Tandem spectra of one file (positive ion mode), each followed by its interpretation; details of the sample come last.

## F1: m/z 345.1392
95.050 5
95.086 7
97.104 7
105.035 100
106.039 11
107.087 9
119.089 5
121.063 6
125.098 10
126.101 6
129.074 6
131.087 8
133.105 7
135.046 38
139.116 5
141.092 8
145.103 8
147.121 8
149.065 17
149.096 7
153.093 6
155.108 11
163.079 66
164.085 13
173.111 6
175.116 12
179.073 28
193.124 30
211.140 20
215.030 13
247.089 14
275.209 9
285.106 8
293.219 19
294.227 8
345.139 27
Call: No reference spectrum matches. Ranked ion formulas (unconfirmed): C17H21N4O2S+ (88% of fragment height). Fragments with one fitting formula: 107.087 C8H11+. tR 5.0 min.

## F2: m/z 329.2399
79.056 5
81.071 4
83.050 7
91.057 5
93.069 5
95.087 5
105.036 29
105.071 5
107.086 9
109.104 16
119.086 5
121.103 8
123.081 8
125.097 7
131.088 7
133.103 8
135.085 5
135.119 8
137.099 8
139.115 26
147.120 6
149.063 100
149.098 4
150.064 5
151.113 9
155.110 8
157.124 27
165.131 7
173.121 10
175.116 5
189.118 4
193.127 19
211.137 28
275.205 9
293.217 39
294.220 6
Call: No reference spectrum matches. No confident formula. Mass differences fit 2 H2O to 293.217. Fragments with one fitting formula: 135.119 C10H15+, 121.103 C9H13+, 107.086 C8H11+, 95.087 C7H11+. tR 5.0 min.

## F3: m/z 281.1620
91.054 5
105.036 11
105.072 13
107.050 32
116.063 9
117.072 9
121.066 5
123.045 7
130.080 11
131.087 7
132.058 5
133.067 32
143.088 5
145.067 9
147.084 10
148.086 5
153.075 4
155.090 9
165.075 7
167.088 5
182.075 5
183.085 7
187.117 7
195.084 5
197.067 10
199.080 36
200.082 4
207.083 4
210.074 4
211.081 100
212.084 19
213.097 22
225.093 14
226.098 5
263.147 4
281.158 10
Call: Ion formula probably C18H21N2O+. A better scan would help confirm this. Some main peaks are unassigned, so the spectrum may be mixed. tR 5.1 min.

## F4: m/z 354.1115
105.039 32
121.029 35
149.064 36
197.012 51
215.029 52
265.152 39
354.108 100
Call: Likely metal adduct ion. A better scan would help confirm this. tR 5.1 min.

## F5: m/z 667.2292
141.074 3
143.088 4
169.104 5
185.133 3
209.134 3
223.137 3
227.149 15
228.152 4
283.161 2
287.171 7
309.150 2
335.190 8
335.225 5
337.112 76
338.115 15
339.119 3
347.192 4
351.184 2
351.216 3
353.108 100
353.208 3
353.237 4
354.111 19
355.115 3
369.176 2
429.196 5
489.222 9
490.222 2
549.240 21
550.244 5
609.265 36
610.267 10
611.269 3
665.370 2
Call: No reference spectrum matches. No confident formula. tR 5.2 min.

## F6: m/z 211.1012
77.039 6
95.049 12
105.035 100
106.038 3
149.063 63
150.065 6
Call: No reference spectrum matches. Ranked ion formulas (unconfirmed): C8H19O4S+ (85% of fragment height). tR 5.3 min.

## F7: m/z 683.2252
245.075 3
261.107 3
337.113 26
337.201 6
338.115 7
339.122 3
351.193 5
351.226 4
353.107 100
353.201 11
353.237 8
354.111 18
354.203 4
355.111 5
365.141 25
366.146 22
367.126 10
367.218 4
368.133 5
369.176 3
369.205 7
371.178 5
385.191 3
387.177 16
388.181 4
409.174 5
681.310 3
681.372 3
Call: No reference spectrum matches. Ranked ion formulas (unconfirmed): C25H39N4O18+ (100% of fragment height). tR 5.3 min.

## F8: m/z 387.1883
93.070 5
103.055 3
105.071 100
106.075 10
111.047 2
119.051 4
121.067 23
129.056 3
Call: Ion formula probably C19H28N2NaO5+. Another ion of the same compound would help confirm this. tR 5.3 min.
Fragment ions: 93.070 C7H9+ | 105.071 C8H9+ | 121.067 C8H9O+

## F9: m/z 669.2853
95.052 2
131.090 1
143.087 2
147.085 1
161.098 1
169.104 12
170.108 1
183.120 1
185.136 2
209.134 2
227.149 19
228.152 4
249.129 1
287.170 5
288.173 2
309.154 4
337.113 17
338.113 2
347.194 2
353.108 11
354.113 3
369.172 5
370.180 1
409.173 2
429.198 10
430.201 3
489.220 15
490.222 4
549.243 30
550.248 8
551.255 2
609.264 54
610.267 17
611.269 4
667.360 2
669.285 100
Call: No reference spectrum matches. No confident formula. Mass differences fit C2H4O2 to 609.264, C6H12O6 to 489.220. tR 5.3 min.

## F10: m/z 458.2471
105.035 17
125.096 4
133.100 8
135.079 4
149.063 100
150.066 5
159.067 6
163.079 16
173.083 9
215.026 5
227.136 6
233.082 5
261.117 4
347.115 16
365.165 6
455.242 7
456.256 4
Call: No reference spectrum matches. Ranked ion formulas (unconfirmed): C25H36N3O3S+ (84% of fragment height). tR 5.3 min.

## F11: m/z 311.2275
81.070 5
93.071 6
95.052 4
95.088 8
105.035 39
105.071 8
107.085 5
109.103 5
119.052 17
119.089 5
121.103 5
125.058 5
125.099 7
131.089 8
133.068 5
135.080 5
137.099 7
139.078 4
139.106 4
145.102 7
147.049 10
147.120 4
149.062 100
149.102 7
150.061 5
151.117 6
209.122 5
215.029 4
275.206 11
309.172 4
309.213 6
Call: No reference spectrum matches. No confident formula. Mass differences fit 2 H2O to 275.206. Fragments with one fitting formula: 121.103 C9H13+, 109.103 C8H13+, 95.088 C7H11+, 93.071 C7H9+. tR 5.5 min.

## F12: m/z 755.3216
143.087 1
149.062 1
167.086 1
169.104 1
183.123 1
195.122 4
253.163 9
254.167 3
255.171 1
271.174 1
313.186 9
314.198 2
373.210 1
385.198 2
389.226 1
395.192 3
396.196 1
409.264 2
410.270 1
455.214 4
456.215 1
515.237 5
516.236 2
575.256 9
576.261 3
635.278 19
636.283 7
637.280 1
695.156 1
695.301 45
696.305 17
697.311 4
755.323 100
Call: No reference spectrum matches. No confident formula. Mass differences fit C2H4O2 to 695.301, C6H12O6 to 575.256. tR 5.5 min.

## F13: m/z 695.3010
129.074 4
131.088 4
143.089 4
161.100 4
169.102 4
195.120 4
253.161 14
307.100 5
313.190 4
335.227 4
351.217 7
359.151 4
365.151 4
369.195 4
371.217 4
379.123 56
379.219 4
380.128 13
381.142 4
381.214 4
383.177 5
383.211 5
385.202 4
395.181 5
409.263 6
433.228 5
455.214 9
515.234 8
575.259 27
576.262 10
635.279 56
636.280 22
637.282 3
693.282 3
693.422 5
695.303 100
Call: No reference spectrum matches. Ranked ion formulas (unconfirmed): C28H47N4O16+ (94% of fragment height). Mass differences fit C2H4O2 to 635.279, C6H12O6 to 515.234. tR 5.6 min.

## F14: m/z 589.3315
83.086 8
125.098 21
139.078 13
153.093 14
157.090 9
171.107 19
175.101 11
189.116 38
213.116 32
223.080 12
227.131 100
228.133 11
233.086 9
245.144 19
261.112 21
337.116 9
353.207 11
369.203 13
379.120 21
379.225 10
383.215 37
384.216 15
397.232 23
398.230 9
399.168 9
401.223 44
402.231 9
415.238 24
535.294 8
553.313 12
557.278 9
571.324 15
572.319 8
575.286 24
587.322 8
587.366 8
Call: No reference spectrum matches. Ranked ion formulas (unconfirmed): C32H49N2O6S+ (91% of fragment height). Mass differences fit H2O to 571.324, 2 H2O to 553.313. Fragments with one fitting formula: 125.098 C8H13O+, 83.086 C6H11+. tR 5.6 min.

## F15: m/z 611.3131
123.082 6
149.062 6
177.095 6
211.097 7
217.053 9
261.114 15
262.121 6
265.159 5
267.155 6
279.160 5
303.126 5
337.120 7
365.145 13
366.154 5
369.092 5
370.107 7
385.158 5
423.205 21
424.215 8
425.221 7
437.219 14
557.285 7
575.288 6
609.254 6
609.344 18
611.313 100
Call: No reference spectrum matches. No confident formula. Mass differences fit 2 H2O to 575.288, 3 H2O to 557.285. tR 5.7 min.

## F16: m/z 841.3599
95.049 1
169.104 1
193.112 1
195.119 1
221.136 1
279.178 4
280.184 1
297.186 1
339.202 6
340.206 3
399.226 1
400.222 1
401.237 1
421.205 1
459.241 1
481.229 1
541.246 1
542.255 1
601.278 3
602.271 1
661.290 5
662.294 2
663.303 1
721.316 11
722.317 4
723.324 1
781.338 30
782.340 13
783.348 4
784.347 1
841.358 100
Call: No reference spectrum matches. No confident formula. Mass differences fit C2H4O2 to 781.338, C6H12O6 to 661.290. tR 5.7 min.

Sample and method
Sample origin: Homo sapiens
Instrument: maXis
Preparation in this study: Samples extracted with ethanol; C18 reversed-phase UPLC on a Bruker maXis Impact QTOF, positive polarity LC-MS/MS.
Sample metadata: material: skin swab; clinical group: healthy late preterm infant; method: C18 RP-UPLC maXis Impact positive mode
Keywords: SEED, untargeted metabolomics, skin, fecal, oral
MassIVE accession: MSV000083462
